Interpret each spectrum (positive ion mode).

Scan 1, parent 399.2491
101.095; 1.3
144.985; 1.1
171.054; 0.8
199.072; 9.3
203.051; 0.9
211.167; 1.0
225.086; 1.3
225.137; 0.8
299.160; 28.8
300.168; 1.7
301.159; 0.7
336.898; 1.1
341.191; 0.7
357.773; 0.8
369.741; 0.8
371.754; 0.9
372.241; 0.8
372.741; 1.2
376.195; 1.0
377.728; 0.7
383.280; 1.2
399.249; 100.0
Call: Best ion formula, uncertain: C18H40O7P+. tR 12.5 min.

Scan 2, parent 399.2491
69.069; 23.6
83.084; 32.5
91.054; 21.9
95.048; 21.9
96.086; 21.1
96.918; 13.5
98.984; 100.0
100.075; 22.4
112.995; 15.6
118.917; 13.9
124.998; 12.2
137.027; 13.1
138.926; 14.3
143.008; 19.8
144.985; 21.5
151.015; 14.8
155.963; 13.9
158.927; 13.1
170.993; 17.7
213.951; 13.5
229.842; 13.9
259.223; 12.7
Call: Composition C18H40O7P+; not identified further. A better scan would help confirm this. Some main peaks are unassigned, so the spectrum may be mixed. tR 12.5 min.

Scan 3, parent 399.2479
80.947; 10.9
80.975; 8.5
81.067; 10.6
83.084; 10.0
84.086; 8.5
95.084; 10.0
97.991; 10.6
98.984; 100.0 = H4O4P+
101.097; 11.2 = C6H13O+ from *CCOCCCC
107.965; 7.9
109.100; 7.9
114.917; 11.5
116.987; 9.4
121.064; 9.7
140.067; 10.3
141.959; 13.2
143.007; 8.2
168.873; 12.4
174.947; 9.4
205.077; 10.0
295.184; 9.7
317.134; 10.0
Call: Likely Tri(butoxyethyl)phosphate, CCCCOCCOP(=O)(OCCOCCCC)OCCOCCCC (C18H39O7P, [M+H]+). A better scan would help confirm this. (p = 0.85). tR 12.5 min.
Candidates for C18H39O7P [M+H]+, with the chance of each: Tri(butoxyethyl)phosphate, CCCCOCCOP(=O)(OCCOCCCC)OCCOCCCC, p=0.85 | tris[2-(2-methylpropoxy)ethyl] phosphate, CC(C)COCCOP(=O)(OCCOCC(C)C)OCCOCC(C)C, p=0.03 | other, p=0.12

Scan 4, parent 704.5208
67.054; 35.2 = C5H7+
69.070; 59.5 = C5H9+
71.085; 65.2 = C5H11+
79.053; 16.0 = C6H7+
81.069; 52.4
83.085; 61.1 = C6H11+
85.100; 41.4
93.069; 27.2
95.084; 100.0
97.101; 48.3 = C7H13+
107.084; 16.7
109.100; 45.8 = C8H13+
121.099; 27.6
123.116; 26.1
135.116; 41.9 = C10H15+
149.131; 20.7
282.276; 18.9
294.278; 36.7
295.279; 15.7
313.274; 20.2 = C19H37O3+
325.273; 18.0 = C20H37O3+
563.502; 16.2 = C36H67O4+
Call: Composition C38H75NO8P+; not identified further. (p = 1.00). tR 12.6 min.

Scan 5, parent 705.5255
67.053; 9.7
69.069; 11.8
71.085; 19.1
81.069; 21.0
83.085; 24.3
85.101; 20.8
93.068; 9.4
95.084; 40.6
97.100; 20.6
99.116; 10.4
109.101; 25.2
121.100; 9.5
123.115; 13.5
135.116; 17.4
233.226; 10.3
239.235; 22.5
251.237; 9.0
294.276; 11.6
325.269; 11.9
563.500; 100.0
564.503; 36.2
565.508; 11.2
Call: Best ion formula, uncertain: C38H75NO8P+. The selected precursor is its M+1 isotope peak. tR 12.7 min.

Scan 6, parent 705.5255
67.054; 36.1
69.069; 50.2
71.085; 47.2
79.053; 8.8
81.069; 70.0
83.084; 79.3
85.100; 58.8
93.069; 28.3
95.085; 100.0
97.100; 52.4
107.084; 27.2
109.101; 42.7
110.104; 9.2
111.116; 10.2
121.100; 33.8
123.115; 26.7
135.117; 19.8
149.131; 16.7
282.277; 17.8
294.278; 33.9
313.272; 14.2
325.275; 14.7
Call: Best ion formula, uncertain: C38H75NO8P+. The selected precursor is its M+1 isotope peak. (p = 0.81). tR 12.7 min.

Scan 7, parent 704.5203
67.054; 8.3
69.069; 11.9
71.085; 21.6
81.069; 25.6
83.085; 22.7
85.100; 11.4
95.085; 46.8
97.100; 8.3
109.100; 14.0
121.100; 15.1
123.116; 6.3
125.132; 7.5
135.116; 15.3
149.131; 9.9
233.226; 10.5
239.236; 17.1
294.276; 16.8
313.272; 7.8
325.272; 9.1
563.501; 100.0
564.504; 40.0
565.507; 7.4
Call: Composition C38H75NO8P+; not identified further. tR 12.7 min.

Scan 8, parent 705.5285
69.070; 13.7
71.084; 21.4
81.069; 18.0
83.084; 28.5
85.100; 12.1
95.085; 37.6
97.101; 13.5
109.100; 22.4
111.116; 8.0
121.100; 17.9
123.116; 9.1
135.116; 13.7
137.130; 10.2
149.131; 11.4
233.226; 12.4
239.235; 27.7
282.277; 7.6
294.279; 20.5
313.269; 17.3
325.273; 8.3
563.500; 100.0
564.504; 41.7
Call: Best ion formula, uncertain: C38H75NO8P+. The selected precursor is its M+1 isotope peak. tR 12.8 min.

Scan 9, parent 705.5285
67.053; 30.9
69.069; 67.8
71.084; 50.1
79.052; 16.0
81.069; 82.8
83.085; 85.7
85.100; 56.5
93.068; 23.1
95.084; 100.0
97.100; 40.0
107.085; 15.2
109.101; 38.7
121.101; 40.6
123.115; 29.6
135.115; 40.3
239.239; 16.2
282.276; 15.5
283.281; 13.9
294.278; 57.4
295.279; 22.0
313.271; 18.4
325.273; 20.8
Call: Best ion formula, uncertain: C38H75NO8P+. The selected precursor is its M+1 isotope peak. tR 12.8 min.

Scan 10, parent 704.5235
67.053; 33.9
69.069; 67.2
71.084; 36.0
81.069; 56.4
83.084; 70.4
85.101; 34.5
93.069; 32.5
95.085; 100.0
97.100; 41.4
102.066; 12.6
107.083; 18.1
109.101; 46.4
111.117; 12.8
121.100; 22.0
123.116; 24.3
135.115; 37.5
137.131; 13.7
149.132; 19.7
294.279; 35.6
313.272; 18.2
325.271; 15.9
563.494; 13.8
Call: Composition C38H75NO8P+; not identified further. tR 12.9 min.

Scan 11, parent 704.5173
67.054; 36.5 = C5H7+
69.070; 51.6 = C5H9+
71.085; 83.5 = C5H11+
81.069; 76.4 = C6H9+
83.085; 73.7 = C6H11+
85.100; 49.5
93.069; 24.0 = C7H9+
95.085; 100.0 = C7H11+
97.100; 65.3
99.117; 18.1 = C7H15+
107.085; 17.0 = C8H11+
109.101; 61.6 = C8H13+
121.101; 38.0 = C9H13+
123.116; 40.9 = C9H15+
135.116; 60.8 = C10H15+
149.131; 25.8
233.225; 15.6
282.279; 23.9 = C18H36NO+
294.277; 81.5
295.279; 16.9
313.272; 29.9
325.271; 18.0
Call: C38H75NO8P+; most likely C38H74NO8P as [M+H]+. No structure assigned. (p = 0.89). tR 13.1 min.

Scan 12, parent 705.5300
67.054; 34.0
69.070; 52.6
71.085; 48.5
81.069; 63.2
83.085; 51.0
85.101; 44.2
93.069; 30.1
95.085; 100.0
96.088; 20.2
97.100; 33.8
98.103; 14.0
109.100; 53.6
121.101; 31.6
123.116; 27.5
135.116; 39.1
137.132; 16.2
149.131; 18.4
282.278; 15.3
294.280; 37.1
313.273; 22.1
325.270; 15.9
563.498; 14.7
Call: Best ion formula, uncertain: C38H75NO8P+. The selected precursor is its M+1 isotope peak. (p = 0.50). tR 13.1 min.

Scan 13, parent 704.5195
67.053; 31.5
69.069; 53.1 = C5H9+
71.085; 49.4 = C5H11+
73.028; 14.3 = C3H5O2+
81.069; 76.6 = C6H9+
83.084; 61.2
85.100; 49.3 = C6H13+
89.059; 17.3
93.069; 27.7 = C7H9+
95.084; 100.0
97.101; 59.8 = C7H13+
107.085; 14.7 = C8H11+
109.101; 50.2 = C8H13+
121.100; 31.8
123.117; 18.6 = C9H15+
135.115; 21.9
137.131; 15.9
149.131; 13.7
282.278; 19.9
294.277; 35.8
313.270; 18.6
325.271; 18.0
Call: Composition C38H75NO8P+; not identified further. Likely class: Glycerophospholipids. (p = 1.00). tR 13.2 min.

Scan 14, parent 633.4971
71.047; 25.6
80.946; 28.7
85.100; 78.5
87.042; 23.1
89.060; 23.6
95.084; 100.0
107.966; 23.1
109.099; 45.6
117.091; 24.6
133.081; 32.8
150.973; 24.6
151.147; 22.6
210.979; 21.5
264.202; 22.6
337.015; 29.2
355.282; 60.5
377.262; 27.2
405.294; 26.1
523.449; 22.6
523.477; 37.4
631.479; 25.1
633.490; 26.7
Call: Best ion formula, uncertain: C34H70N2O6P+. tR 13.3 min.

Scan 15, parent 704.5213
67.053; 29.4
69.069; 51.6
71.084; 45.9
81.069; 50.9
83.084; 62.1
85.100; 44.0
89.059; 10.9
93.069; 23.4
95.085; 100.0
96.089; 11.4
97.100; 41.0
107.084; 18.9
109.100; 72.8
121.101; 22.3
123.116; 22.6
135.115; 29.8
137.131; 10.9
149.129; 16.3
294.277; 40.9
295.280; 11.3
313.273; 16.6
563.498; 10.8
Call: Best ion formula, uncertain: C38H75NO8P+. tR 13.6 min.

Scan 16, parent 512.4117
69.070; 9.6 = C5H9+
80.947; 9.0
85.999; 12.6
89.060; 100.0 = C4H9O2+
90.975; 20.8
107.968; 9.6
119.085; 10.1 = C9H11+
133.085; 9.6 = C6H13O3+
164.922; 14.5
216.871; 11.2
220.945; 9.8
231.905; 9.6
241.041; 9.0
243.125; 9.8
260.985; 8.7
279.836; 10.7
283.785; 8.7
285.788; 13.4
288.193; 8.5
311.288; 9.0
349.183; 8.7
353.192; 8.5
Call: C26H58NO8+; most likely C26H54O8 as [M+NH4]+. No structure assigned. A better scan would help confirm this. (p = 0.80). tR 13.7 min.
Candidates for C26H54O8 [M+NH4]+, with the chance of each: Dodecylheptaglycol, CCCCCCCCCCCCOCCOCCOCCOCCOCCOCCOCCO, p=0.40 | other, p=0.60

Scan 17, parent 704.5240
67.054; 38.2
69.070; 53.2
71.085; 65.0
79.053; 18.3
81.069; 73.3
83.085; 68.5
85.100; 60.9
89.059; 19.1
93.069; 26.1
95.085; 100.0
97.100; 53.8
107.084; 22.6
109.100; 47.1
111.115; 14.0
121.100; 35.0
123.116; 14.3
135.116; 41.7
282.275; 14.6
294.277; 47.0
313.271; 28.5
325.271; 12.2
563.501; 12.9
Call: Composition C38H75NO8P+; not identified further. tR 14.3 min.

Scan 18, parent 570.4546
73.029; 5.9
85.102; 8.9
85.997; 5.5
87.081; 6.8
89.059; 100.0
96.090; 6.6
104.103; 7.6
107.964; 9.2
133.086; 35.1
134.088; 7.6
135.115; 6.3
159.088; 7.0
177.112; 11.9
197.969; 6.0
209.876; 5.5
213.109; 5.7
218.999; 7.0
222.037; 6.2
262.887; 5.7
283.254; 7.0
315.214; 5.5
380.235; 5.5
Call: Best ion formula, uncertain: C29H64NO9+. A better scan would help confirm this. tR 14.5 min.

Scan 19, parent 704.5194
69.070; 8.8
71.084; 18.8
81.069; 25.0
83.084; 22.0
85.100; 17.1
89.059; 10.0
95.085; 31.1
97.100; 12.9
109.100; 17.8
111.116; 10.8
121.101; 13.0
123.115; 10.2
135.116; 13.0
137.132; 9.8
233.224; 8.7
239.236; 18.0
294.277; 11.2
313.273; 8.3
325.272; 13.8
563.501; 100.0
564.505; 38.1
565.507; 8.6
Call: Composition C38H75NO8P+; not identified further. tR 14.9 min.

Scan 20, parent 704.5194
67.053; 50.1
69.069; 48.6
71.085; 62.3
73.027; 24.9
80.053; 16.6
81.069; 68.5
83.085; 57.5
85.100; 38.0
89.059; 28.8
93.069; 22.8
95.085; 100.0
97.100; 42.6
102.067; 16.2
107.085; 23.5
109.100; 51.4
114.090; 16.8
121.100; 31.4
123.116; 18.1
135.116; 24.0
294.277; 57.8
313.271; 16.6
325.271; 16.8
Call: Composition C38H75NO8P+; not identified further. tR 14.9 min.

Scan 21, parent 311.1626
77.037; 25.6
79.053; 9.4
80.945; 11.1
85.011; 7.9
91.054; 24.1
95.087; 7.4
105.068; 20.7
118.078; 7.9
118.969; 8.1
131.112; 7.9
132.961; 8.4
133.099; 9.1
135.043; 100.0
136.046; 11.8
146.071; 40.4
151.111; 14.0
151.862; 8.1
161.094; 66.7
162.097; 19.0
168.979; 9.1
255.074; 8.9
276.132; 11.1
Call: Composition C20H23O3+; not identified further. Some main peaks are unassigned, so the spectrum may be mixed. tR 15.0 min.

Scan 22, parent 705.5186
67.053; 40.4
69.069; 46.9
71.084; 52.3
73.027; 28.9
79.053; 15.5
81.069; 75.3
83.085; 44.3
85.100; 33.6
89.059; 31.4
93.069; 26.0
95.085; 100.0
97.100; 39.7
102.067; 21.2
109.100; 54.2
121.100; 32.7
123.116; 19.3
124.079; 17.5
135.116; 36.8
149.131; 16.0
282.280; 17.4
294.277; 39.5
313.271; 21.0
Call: Best ion formula, uncertain: C38H75NO8P+. The selected precursor is its M+1 isotope peak. tR 15.1 min.

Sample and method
Acquired on: impact
Run type: blank
Method: RP UPLC C18, Bruker impact II qTOF
Title: qTOF data for P. camemberti grown with E. coli or P. psychrophila
Tags: cheese, fungi
Accession: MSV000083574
